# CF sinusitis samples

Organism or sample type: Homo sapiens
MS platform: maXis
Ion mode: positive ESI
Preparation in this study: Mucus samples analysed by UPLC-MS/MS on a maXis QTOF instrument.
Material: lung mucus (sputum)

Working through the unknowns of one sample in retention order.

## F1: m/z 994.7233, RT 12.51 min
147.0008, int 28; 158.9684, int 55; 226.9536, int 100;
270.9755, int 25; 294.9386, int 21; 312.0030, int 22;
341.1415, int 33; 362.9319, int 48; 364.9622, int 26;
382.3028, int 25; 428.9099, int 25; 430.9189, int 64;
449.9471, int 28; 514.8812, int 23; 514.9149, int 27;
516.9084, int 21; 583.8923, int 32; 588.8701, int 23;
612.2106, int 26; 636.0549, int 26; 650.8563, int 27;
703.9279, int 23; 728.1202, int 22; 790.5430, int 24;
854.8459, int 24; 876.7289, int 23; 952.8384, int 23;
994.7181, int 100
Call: Best ion formula, uncertain: C54H101NNaO13+. This ion alone may not settle the call. Some main peaks are unassigned, so the spectrum may be mixed.

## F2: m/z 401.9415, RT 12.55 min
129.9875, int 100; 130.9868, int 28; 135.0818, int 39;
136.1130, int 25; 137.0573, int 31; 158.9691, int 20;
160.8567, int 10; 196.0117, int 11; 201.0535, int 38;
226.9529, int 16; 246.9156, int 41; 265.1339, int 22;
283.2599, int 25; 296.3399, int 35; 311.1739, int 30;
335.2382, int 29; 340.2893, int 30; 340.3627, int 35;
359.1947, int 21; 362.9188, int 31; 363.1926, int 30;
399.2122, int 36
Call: No annotation.

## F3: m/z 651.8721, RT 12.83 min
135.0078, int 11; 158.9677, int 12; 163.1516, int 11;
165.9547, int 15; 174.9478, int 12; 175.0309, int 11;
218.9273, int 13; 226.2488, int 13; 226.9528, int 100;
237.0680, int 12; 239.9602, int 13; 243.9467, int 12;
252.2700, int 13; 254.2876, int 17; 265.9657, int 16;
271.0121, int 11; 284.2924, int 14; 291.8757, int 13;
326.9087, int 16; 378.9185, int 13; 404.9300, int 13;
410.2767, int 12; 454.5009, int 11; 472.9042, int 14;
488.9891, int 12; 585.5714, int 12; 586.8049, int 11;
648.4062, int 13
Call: Reads as inorganic or metal-containing ion.

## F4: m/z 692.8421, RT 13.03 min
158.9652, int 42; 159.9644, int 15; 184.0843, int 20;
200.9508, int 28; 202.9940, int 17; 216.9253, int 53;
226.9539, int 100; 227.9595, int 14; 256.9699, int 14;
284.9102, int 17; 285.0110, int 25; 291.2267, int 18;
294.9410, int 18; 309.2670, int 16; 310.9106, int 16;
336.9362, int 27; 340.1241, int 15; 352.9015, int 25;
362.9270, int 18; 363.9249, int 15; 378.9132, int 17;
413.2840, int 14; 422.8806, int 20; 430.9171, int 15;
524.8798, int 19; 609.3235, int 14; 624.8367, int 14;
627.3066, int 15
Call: Reads as inorganic or metal-containing ion.

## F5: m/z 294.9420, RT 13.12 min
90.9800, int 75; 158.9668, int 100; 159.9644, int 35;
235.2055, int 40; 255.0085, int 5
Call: Reads as inorganic or metal-containing ion.

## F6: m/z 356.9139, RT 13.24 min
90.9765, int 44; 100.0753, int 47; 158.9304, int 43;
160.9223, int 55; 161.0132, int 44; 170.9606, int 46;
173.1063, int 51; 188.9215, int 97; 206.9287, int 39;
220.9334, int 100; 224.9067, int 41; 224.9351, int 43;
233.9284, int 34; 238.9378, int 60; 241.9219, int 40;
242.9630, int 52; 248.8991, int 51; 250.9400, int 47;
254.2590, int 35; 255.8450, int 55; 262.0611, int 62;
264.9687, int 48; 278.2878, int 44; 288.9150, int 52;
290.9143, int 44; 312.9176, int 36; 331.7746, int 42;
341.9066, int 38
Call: Reads as inorganic or metal-containing ion.

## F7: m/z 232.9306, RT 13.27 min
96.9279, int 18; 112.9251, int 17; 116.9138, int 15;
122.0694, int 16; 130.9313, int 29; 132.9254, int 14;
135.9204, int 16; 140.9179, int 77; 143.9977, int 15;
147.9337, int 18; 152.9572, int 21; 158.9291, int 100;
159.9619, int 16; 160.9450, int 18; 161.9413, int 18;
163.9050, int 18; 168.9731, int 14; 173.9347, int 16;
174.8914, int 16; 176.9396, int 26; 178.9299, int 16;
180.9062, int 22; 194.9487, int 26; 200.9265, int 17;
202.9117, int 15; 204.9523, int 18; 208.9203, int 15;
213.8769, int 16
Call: Reads as inorganic or metal-containing ion.

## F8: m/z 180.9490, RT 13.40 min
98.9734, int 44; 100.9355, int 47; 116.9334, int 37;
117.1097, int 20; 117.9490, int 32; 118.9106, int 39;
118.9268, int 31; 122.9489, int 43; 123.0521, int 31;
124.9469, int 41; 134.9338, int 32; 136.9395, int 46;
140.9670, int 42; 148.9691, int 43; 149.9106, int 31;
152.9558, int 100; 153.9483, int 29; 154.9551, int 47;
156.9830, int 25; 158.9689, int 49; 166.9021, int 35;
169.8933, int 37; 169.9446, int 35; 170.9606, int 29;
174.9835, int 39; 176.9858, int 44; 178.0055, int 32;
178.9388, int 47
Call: Reads as inorganic or metal-containing ion.

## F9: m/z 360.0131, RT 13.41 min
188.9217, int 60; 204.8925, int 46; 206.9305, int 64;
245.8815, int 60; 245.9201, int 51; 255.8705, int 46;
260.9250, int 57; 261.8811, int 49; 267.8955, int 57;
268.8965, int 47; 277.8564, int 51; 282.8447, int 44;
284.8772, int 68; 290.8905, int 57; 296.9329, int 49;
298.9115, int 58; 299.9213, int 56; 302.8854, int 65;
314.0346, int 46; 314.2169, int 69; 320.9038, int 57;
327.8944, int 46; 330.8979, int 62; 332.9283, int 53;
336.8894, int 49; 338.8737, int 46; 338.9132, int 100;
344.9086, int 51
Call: Reads as inorganic or metal-containing ion.

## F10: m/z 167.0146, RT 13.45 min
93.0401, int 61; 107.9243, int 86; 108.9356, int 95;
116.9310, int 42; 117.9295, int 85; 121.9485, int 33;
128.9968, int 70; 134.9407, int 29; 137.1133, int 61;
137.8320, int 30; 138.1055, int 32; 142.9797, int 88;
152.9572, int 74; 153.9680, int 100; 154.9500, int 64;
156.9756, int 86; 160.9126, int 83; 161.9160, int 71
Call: Reads as inorganic or metal-containing ion.

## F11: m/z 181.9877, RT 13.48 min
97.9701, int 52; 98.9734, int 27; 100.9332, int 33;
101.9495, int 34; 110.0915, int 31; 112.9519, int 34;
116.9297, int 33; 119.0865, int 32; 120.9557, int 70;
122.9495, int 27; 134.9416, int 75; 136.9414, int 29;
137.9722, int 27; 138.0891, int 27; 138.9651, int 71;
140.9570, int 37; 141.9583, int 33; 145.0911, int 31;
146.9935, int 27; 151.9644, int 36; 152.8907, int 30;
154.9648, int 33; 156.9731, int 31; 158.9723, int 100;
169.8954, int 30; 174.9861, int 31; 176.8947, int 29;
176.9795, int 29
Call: Reads as inorganic or metal-containing ion.

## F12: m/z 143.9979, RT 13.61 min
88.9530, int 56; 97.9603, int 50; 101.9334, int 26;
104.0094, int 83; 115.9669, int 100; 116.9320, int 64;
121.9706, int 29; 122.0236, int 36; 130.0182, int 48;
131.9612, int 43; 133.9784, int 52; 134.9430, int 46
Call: Reads as inorganic or metal-containing ion.

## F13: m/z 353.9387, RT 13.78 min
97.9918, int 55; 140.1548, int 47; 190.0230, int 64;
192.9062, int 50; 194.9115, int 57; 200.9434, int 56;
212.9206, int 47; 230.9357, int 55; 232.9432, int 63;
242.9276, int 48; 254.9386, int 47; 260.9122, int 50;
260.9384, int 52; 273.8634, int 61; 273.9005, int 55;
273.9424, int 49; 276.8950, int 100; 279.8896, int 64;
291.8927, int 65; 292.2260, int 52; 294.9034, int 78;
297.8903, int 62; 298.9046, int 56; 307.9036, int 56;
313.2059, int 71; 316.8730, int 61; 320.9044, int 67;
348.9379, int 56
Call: Reads as inorganic or metal-containing ion.

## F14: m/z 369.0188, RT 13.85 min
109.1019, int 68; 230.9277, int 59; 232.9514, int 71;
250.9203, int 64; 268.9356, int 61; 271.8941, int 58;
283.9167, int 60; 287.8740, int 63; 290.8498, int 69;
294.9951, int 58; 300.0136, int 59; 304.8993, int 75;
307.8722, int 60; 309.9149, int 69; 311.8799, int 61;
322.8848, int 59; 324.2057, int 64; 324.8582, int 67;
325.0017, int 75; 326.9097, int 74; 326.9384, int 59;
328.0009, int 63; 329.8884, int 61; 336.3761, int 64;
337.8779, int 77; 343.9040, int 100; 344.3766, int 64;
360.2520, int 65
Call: Reads as inorganic or metal-containing ion.

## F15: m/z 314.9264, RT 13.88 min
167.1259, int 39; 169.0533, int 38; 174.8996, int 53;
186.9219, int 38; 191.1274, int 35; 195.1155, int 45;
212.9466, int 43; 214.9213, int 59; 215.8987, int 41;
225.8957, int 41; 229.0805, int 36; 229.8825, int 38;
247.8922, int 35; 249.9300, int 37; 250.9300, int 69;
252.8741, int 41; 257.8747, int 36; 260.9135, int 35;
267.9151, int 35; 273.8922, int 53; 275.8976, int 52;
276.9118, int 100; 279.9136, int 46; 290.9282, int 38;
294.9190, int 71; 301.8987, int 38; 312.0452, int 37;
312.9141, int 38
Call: Reads as inorganic or metal-containing ion.

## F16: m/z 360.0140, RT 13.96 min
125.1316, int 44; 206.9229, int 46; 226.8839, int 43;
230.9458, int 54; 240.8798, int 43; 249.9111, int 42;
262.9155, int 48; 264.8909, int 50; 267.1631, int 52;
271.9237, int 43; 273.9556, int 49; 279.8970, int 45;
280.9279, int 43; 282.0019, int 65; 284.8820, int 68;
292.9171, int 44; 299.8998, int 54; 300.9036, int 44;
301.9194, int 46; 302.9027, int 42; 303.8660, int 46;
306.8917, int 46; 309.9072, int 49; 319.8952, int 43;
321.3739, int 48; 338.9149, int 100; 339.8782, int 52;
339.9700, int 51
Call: Reads as inorganic or metal-containing ion.
